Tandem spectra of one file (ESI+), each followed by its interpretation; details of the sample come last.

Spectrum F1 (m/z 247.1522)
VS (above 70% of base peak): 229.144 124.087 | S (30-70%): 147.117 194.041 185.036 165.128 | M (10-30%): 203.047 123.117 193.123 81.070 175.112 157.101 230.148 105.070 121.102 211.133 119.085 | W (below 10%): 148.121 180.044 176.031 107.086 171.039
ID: Likely formula C12H22O5 ([M+H]+, ion C12H23O5+). Eluted at 2.9 min.
Peak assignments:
m/z 81.070 C6H9+
m/z 105.070 C8H9+
m/z 107.086 C8H11+
m/z 119.085 C9H11+
m/z 121.102 C9H13+
m/z 123.117 C9H15+
m/z 147.117 C11H15+
m/z 157.101 C12H13+ (H10O5 lost)
m/z 165.128 C11H17O+ (CH6O4 lost)
m/z 175.112 C12H15O+ (H8O4 lost)
m/z 193.123 C12H17O2+ (3 H2O lost)
m/z 211.133 C12H19O3+ (2 H2O lost)
m/z 229.144 C12H21O4+ (H2O lost)

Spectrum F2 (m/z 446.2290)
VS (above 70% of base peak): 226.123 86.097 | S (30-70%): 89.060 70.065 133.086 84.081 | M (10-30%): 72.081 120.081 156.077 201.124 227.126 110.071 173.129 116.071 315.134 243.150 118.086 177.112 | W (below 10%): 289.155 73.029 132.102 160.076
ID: Ion formula probably C23H32N3O6+. Eluted at 2.9 min.
Peak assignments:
m/z 70.065 C4H8N+
m/z 72.081 C4H10N+
m/z 73.029 C3H5O2+
m/z 84.081 C5H10N+
m/z 86.097 C5H12N+
m/z 110.071 C5H8N3+
m/z 116.071 C5H10NO2+
m/z 118.086 C5H12NO2+
m/z 132.102 C6H14NO2+
m/z 156.077 C6H10N3O2+
m/z 160.076 C10H10NO+
m/z 173.129 C8H17N2O2+
m/z 201.124 C9H17N2O3+
m/z 226.123 C15H16NO+
m/z 243.150 C15H19N2O+
m/z 289.155 C16H21N2O3+
m/z 315.134 C17H19N2O4+

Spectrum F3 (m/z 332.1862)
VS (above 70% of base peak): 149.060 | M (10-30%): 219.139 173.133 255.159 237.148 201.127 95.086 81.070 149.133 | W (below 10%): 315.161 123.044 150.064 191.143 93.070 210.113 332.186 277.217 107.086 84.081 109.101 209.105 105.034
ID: Ion formula probably C19H26NO4+. This spectrum alone may not be enough to confirm it. Eluted at 3.2 min.
Peak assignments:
m/z 81.070 C6H9+
m/z 84.081 C5H10N+
m/z 93.070 C7H9+
m/z 95.086 C7H11+
m/z 105.034 C7H5O+
m/z 107.086 C8H11+
m/z 109.101 C8H13+
m/z 123.044 C7H7O2+
m/z 149.060 C9H9O2+
m/z 149.133 C11H17+
m/z 173.133 C13H17+
m/z 191.143 C13H19O+
m/z 201.127 C14H17O+
m/z 210.113 C11H16NO3+
m/z 219.139 C14H19O2+
m/z 237.148 C14H21O3+ (C5H5NO lost)
m/z 255.159 C14H23O4+ (C5H3N lost)
m/z 315.161 C19H23O4+ (NH3 lost)
m/z 332.186 C19H26NO4+ (precursor)

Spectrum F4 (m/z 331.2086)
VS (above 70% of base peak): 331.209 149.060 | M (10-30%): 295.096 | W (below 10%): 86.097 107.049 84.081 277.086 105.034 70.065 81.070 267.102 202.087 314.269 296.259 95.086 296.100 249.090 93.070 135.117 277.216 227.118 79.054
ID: By mass alone: 95.086 C7H11+, 93.070 C7H9+, 86.097 C5H12N+, 84.081 C5H10N+, 81.070 C6H9+, 70.065 C4H8N+. Eluted at 2.9 min.

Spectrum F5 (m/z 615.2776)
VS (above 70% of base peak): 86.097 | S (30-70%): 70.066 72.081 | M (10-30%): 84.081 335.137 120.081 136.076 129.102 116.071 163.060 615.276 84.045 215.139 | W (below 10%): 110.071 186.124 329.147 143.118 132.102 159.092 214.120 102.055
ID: By mass alone: 116.071 C5H10NO2+, 86.097 C5H12N+, 84.081 C5H10N+, 84.045 C4H6NO+, 72.081 C4H10N+, 70.066 C4H8N+. Eluted at 2.8 min.

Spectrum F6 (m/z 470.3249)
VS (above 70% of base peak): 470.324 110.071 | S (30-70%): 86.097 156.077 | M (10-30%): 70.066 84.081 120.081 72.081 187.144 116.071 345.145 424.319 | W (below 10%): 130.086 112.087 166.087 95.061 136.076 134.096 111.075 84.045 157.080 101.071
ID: Losses from the precursor: CH2O2 to 424.319. By mass alone: 134.096 C9H12N+, 116.071 C5H10NO2+, 101.071 C4H9N2O+, 95.061 C5H7N2+, 86.097 C5H12N+, 84.081 C5H10N+, 84.045 C4H6NO+, 72.081 C4H10N+, 70.066 C4H8N+. Tentative formulas, best first: C24H44N3O6+ 0.15. Eluted at 2.8 min.

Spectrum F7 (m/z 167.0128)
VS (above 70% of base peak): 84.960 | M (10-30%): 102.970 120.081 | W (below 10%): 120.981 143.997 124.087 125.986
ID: Reads as calcium adduct ion (CaC5H7N2O2+). Eluted at 2.8 min.

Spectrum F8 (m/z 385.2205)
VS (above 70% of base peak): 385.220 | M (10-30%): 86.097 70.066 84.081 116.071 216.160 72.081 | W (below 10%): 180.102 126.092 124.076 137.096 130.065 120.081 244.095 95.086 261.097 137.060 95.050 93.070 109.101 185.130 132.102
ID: By mass alone: 130.065 C9H8N+, 116.071 C5H10NO2+, 109.101 C8H13+, 95.086 C7H11+, 95.050 C6H7O+, 93.070 C7H9+, 86.097 C5H12N+, 84.081 C5H10N+, 72.081 C4H10N+, 70.066 C4H8N+. Eluted at 3.0 min.

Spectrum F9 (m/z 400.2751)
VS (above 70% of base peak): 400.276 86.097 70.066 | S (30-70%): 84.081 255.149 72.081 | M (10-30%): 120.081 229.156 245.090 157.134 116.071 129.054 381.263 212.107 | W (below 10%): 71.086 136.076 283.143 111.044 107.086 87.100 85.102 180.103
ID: By mass alone: 157.134 C8H17N2O+, 136.076 C8H10NO+, 116.071 C5H10NO2+, 107.086 C8H11+, 86.097 C5H12N+, 85.102 C6H13+, 84.081 C5H10N+, 72.081 C4H10N+, 71.086 C5H11+, 70.066 C4H8N+. Eluted at 3.0 min.

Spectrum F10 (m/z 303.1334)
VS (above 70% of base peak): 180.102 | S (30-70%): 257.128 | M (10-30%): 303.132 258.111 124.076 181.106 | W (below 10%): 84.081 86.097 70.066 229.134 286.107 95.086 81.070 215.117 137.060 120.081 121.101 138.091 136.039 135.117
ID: Ion formula probably C16H19N2O4+. A better scan would help confirm this. Eluted at 2.8 min.
Peak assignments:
m/z 70.066 C4H8N+
m/z 81.070 C6H9+
m/z 84.081 C5H10N+
m/z 86.097 C5H12N+
m/z 95.086 C7H11+
m/z 121.101 C9H13+
m/z 124.076 C7H10NO+
m/z 135.117 C10H15+
m/z 136.039 C7H6NO2+
m/z 137.060 C8H9O2+
m/z 138.091 C8H12NO+
m/z 180.102 C10H14NO2+
m/z 229.134 C14H17N2O+ (C2H2O3 lost)
m/z 257.128 C15H17N2O2+ (CH2O2 lost)
m/z 286.107 C16H16NO4+ (NH3 lost)
m/z 303.132 C16H19N2O4+ (precursor)

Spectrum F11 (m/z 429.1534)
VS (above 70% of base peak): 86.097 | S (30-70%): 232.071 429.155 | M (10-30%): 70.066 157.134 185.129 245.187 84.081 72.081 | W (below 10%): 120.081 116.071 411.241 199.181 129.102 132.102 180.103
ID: By mass alone: 157.134 C8H17N2O+, 116.071 C5H10NO2+, 86.097 C5H12N+, 84.081 C5H10N+, 72.081 C4H10N+, 70.066 C4H8N+. Eluted at 2.8 min.

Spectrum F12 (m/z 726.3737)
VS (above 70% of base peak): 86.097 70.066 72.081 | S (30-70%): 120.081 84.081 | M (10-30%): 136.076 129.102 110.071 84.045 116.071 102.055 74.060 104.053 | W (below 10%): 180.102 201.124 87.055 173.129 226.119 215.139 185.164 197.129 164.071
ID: By mass alone: 116.071 C5H10NO2+, 102.055 C4H8NO2+, 87.055 C3H7N2O+, 86.097 C5H12N+, 84.081 C5H10N+, 84.045 C4H6NO+, 74.060 C3H8NO+, 72.081 C4H10N+, 70.066 C4H8N+. Eluted at 2.7 min.

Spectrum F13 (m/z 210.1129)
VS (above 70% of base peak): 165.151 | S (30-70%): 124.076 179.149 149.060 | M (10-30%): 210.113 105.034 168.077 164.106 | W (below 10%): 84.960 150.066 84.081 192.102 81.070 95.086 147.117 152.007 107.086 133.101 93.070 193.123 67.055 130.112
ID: Ion formula probably C11H16NO3+. Eluted at 2.7 min.

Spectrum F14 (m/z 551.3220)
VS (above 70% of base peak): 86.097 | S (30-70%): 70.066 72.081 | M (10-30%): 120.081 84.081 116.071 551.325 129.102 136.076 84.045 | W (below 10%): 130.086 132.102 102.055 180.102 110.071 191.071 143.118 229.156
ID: By mass alone: 116.071 C5H10NO2+, 102.055 C4H8NO2+, 86.097 C5H12N+, 84.081 C5H10N+, 84.045 C4H6NO+, 72.081 C4H10N+, 70.066 C4H8N+. Eluted at 2.7 min.

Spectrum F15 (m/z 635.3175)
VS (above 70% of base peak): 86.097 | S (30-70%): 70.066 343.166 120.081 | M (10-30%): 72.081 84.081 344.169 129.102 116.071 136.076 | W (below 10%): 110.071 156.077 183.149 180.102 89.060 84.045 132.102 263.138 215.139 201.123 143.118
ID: By mass alone: 116.071 C5H10NO2+, 89.060 C4H9O2+, 86.097 C5H12N+, 84.081 C5H10N+, 72.081 C4H10N+, 70.066 C4H8N+. Eluted at 3.0 min.

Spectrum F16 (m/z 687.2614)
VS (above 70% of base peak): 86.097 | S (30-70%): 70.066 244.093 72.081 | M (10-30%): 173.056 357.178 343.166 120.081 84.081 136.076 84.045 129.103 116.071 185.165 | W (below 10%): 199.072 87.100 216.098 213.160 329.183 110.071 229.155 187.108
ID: By mass alone: 136.076 C8H10NO+, 116.071 C5H10NO2+, 86.097 C5H12N+, 84.081 C5H10N+, 84.045 C4H6NO+, 72.081 C4H10N+, 70.066 C4H8N+. Eluted at 2.8 min.

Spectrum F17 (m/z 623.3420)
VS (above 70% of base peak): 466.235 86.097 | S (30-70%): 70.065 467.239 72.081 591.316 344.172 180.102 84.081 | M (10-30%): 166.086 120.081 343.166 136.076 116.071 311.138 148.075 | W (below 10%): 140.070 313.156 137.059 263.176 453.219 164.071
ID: Likely formula C34H46N4O7 ([M+H]+, ion C34H47N4O7+). Eluted at 3.2 min.
Peak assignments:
m/z 70.065 C4H8N+
m/z 72.081 C4H10N+
m/z 84.081 C5H10N+
m/z 86.097 C5H12N+
m/z 116.071 C5H10NO2+
m/z 136.076 C8H10NO+
m/z 137.059 C8H9O2+
m/z 140.070 C7H10NO2+
m/z 148.075 C9H10NO+
m/z 164.071 C9H10NO2+
m/z 166.086 C9H12NO2+
m/z 180.102 C10H14NO2+
m/z 263.176 C15H23N2O2+
m/z 313.156 C18H21N2O3+
m/z 343.166 C19H23N2O4+
m/z 344.172 C16H26NO7+
m/z 466.235 C26H32N3O5+
m/z 591.316 C33H43N4O6+ (CH4O lost)

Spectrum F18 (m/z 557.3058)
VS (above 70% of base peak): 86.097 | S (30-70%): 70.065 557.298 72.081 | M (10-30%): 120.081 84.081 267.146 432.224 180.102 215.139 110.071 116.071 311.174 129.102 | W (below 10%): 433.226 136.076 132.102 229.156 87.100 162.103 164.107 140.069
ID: By mass alone: 116.071 C5H10NO2+, 86.097 C5H12N+, 84.081 C5H10N+, 72.081 C4H10N+, 70.065 C4H8N+. Eluted at 2.9 min.

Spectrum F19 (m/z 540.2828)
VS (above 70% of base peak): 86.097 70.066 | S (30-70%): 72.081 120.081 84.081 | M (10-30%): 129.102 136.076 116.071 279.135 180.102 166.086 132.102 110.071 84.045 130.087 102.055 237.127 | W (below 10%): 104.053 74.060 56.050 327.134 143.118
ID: By mass alone: 116.071 C5H10NO2+, 102.055 C4H8NO2+, 86.097 C5H12N+, 84.081 C5H10N+, 84.045 C4H6NO+, 74.060 C3H8NO+, 72.081 C4H10N+, 70.066 C4H8N+, 56.050 C3H6N+. Eluted at 2.6 min.

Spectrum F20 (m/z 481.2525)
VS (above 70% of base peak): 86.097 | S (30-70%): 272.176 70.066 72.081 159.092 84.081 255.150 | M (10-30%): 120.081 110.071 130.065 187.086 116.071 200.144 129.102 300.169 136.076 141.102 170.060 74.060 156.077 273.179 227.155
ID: By mass alone: 159.092 C10H11N2+, 136.076 C8H10NO+, 130.065 C9H8N+, 116.071 C5H10NO2+, 86.097 C5H12N+, 84.081 C5H10N+, 74.060 C3H8NO+, 72.081 C4H10N+, 70.066 C4H8N+. Eluted at 2.7 min.

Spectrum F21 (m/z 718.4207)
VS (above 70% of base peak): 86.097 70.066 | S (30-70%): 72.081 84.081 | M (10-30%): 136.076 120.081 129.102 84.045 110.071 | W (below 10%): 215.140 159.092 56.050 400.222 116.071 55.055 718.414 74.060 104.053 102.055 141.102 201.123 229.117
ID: By mass alone: 116.071 C5H10NO2+, 86.097 C5H12N+, 84.081 C5H10N+, 84.045 C4H6NO+, 72.081 C4H10N+, 70.066 C4H8N+, 56.050 C3H6N+, 55.055 C4H7+. Eluted at 2.6 min.

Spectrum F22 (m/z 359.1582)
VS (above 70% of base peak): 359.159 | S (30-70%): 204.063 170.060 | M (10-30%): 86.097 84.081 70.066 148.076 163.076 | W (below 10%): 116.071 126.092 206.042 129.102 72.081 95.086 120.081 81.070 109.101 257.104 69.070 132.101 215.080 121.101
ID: By mass alone: 126.092 C7H12NO+, 121.101 C9H13+, 116.071 C5H10NO2+, 109.101 C8H13+, 95.086 C7H11+, 86.097 C5H12N+, 84.081 C5H10N+, 81.070 C6H9+, 72.081 C4H10N+, 70.066 C4H8N+, 69.070 C5H9+. Tentative formulas, best first: C12H28N2O8P+ 0.11. Eluted at 2.8 min.

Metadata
Organism or sample type: Mus musculus
Mass spectrometer: QExactive
Strain: DBA/2J
Time: 2 weeks
Material: feces
Project: Mouse Paroxetine administration
